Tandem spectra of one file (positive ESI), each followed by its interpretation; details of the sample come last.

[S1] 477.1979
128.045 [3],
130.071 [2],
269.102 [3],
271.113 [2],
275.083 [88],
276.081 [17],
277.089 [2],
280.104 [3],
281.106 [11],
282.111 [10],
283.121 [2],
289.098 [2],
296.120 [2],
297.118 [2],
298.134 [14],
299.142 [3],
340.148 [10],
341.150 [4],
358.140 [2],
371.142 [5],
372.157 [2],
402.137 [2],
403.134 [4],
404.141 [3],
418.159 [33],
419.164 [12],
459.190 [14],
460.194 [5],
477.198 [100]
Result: Candidate ion formulas, none certain: C26H29N4O3S+ (score 0.20, explains 100%). Observed at 14.1 min.

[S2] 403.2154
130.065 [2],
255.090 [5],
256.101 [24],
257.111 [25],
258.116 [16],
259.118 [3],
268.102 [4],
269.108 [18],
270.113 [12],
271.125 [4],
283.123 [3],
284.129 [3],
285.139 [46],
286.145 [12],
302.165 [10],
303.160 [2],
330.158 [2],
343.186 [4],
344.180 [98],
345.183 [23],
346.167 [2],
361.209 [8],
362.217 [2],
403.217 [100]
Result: Candidate ion formulas, none certain: C23H32ClN2O2+ (score 0.15, explains 98%). Observed at 14.6 min.

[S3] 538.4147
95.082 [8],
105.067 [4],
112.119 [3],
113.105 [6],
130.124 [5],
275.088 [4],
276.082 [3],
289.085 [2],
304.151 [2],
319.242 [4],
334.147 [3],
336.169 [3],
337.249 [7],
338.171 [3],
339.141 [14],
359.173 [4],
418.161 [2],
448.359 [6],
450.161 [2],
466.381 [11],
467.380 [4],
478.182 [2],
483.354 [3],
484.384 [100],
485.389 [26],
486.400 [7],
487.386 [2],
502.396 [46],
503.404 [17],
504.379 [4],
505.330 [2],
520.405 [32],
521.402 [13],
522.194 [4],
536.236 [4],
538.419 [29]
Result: Best ion formula, uncertain: C31H56NO6+. (p = 0.57). Observed at 14.6 min.
Peak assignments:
  130.124 = C7H16NO+
  484.384 = C31H50NO3+
  520.405 = C31H54NO5+

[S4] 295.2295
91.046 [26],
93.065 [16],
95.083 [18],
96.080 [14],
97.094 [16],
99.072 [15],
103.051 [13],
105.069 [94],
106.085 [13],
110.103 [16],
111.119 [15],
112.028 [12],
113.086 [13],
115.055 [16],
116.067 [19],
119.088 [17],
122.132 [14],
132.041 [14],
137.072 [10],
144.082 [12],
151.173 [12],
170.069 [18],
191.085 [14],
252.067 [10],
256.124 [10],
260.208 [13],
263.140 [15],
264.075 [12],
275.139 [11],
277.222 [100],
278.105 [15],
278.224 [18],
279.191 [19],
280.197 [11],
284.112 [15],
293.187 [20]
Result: Best ion formula, uncertain: C18H31O3+. A better scan would help confirm this. Some main peaks are unassigned, so the spectrum may be mixed. Observed at 14.1 min.

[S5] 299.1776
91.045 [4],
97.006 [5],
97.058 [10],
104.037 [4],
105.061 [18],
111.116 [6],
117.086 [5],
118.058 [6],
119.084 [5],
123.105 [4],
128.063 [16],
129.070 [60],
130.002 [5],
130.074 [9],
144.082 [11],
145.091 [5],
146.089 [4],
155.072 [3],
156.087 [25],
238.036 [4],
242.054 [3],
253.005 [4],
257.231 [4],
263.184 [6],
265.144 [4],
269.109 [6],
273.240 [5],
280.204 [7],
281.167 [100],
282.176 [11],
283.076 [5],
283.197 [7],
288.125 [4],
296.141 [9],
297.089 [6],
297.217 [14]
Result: Mass differences fit H2O to 281.167. Candidate ion formulas, none certain: C18H23N2O2+ (score 0.79, explains 50%). The first would be C18H22N2O2 as [M+H]+. Under C18H23N2O2+: fragments: 281.167 C18H21N2O+, 144.082 C10H10N+, 129.070 C10H9+, 119.084 C9H11+, 111.116 C8H15+. Observed at 14.1 min.

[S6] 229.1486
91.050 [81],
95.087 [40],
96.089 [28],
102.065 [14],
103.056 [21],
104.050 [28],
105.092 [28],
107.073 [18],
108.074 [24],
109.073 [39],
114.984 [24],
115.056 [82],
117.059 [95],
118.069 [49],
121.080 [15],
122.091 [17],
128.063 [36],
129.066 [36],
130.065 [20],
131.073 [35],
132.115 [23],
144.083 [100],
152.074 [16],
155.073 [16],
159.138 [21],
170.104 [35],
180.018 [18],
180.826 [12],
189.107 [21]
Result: Fragments with one fitting formula: 95.087 C7H11+. Observed at 14.6 min.

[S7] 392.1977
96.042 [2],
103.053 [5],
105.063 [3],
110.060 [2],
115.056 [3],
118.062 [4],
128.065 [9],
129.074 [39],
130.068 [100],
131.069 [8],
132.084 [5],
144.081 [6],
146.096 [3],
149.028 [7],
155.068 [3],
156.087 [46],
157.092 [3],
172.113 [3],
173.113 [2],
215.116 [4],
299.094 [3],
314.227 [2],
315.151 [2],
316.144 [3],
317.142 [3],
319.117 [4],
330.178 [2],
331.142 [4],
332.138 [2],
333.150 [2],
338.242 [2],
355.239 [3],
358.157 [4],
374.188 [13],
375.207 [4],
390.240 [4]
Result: Mass differences fit H2O to 374.188. Observed at 14.3 min.

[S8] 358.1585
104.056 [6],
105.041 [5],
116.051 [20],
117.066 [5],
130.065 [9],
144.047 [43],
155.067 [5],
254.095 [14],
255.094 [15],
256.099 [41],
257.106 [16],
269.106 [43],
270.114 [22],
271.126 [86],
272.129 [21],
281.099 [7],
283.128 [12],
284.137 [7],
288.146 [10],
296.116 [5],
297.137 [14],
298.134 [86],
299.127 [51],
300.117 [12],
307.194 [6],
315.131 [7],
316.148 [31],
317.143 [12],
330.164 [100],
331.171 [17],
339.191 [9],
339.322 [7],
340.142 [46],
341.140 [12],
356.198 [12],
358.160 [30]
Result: Mass differences fit CO to 330.164, C2H2O to 316.148, C2H4O2 to 298.134, C2H5NO2 to 283.128. Observed at 14.2 min.

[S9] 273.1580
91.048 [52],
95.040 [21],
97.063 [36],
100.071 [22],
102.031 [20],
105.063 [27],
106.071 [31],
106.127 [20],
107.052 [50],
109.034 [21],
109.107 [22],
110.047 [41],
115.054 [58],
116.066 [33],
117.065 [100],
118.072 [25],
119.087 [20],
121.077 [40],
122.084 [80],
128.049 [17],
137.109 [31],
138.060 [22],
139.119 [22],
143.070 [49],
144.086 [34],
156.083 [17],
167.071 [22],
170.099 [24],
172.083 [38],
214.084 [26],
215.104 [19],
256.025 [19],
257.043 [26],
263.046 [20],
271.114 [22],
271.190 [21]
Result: Mass differences fit C3H9N to 214.084. Fragments with one fitting formula: 137.109 C8H13N2+. Observed at 14.5 min.

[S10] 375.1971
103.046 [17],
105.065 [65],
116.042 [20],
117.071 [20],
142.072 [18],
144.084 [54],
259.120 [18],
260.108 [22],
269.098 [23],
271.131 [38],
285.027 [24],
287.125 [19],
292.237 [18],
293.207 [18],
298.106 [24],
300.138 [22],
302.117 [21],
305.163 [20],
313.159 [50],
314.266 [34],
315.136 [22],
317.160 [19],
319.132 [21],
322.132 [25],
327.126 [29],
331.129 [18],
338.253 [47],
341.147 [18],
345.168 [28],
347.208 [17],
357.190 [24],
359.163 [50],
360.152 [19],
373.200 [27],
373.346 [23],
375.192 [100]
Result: Mass differences fit C4H8 to 319.132. Candidate ion formulas, none certain: C17H31N2O5S+ (score 0.10, explains 53%). Observed at 14.3 min.

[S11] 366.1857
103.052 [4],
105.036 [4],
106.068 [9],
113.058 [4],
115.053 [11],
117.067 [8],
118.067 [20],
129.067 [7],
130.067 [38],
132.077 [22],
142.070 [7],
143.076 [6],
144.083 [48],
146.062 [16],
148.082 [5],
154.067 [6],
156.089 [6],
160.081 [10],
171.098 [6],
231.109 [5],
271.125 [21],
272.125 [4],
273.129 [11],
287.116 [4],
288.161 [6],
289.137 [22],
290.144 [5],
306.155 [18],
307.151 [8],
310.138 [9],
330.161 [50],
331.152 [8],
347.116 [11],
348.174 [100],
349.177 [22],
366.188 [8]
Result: Mass differences fit H2O to 348.174, 2 H2O to 330.161. Candidate ion formulas, none certain: C18H28N3O3S+ (score 0.35, explains 84%). Observed at 14.4 min.

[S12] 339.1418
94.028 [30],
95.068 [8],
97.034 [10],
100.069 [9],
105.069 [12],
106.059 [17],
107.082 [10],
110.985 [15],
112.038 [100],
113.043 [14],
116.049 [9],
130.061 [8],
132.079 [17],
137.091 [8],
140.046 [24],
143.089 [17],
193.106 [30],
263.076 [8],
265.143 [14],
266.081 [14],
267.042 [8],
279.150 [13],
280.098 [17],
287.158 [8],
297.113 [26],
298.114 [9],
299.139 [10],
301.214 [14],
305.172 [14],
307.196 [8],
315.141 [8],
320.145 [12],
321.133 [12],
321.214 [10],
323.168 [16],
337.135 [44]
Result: Mass differences fit H2O to 321.133, C2H2O3 to 265.143. Observed at 14.6 min.

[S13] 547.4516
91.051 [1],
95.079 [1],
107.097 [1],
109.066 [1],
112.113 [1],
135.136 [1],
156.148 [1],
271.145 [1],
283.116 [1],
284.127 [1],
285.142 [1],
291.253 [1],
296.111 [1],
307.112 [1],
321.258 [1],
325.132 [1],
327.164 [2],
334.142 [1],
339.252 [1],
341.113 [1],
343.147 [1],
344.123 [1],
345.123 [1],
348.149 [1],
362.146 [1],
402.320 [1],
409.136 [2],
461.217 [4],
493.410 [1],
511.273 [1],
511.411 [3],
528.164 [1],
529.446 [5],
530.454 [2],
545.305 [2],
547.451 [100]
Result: Fragments with one fitting formula: 156.148 C8H18N3+, 112.113 C7H14N+. Observed at 14.2 min.

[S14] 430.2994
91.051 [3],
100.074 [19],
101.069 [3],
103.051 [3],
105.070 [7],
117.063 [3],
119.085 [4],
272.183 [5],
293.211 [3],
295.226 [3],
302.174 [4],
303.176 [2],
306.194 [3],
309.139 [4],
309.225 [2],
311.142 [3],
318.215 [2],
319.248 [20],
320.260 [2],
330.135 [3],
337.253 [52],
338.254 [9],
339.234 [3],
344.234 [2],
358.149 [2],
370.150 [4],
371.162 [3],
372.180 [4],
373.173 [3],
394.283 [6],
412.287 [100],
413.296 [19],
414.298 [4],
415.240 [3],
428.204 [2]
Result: Tentatively glycocholic acid, CC(CCC(=O)NCC(=O)O)C1CCC2C3C(O)CC4CC(O)CCC4(C)C3CC(O)C12C or a related isomer (C26H43NO6, [M+H-2H2O]+). Class: Steroids and steroid derivatives. (p = 0.61). Observed at 14.3 min.
Structure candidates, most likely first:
  32% glycocholic acid, CC(CCC(=O)NCC(=O)O)C1CCC2C3C(O)CC4CC(O)CCC4(C)C3CC(O)C12C as [M+H-2H2O]+
  7% CC(CCC(=O)NCC(=O)O)C1CCC2C3C(O)C=C4CC(O)CCC4(C)C3CCC12C as [M+H-H2O]+
  6% glycohyocholic acid, CC(CCC(=O)NCC(=O)O)C1CCC2C3C(O)C(O)C4CC(O)CCC4(C)C3CCC12C as [M+H-2H2O]+
  3% CC(CCC(=O)NCC(=O)O)C1CCC2C3CCC4CC(=O)CCC4(C)C3CC(O)C12C as [M+H-H2O]+ (in silico)
  52% not listed
Peak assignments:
  105.070 = C8H9+
  272.183 = C14H26NO4+
  337.253 = C24H33O+
  412.287 = C26H38NO3+

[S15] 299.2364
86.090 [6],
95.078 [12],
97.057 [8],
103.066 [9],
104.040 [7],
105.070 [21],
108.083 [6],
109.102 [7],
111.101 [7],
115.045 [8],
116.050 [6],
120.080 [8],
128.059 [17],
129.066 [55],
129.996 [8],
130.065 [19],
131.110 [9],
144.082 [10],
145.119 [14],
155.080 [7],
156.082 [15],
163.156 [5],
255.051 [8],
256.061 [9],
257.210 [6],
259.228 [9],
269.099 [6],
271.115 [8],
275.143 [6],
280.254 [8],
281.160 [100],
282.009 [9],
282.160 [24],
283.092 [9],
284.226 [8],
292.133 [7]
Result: Fragments with one fitting formula: 163.156 C6H19N4O+, 109.102 C8H13+, 108.083 C7H10N+. Observed at 14.1 min.

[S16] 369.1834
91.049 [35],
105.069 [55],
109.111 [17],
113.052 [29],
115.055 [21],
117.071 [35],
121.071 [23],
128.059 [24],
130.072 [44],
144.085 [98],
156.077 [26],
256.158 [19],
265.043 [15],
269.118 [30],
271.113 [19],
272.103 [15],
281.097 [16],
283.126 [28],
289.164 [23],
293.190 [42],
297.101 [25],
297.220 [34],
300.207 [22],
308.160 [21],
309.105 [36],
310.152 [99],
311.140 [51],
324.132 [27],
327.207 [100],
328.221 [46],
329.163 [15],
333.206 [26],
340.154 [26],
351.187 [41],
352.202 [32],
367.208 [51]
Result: Best ion formula, uncertain: C21H25N2O4+. A better scan would help confirm this. Some main peaks are unassigned, so the spectrum may be mixed. Observed at 14.2 min.

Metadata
Organism or sample type: Micromonospora craterilacus
MS platform: micrOTOF-Q II
Preparation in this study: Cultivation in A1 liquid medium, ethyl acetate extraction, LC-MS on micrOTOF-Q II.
Material: culture extract
Medium: A1 liquid medium
Extract: ethyl acetate
Data set: Dataset Creation from GNPS Molcular Networking - LOTE03
Repository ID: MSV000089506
